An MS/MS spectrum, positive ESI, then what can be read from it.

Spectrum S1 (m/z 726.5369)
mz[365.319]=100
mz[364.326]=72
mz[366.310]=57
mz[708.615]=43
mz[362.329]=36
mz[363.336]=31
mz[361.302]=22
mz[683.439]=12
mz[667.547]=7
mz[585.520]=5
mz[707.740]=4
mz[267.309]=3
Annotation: A weak lead: PE 36:3, C41H76NO8P, [M+H-H2O]+. What was isolated is the M+2 isotope of that ion. Estimated probability 0.62. tR 20.3 min.

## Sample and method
Species: Homo sapiens
MS platform: LTQ Orbitrap Velos
Preparation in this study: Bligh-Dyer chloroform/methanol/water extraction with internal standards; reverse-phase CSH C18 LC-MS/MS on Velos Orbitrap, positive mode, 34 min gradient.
Time: 48 h
Strain: HEK293T
Treatment: viral protein orf7a plasmid
Material: cells
Project: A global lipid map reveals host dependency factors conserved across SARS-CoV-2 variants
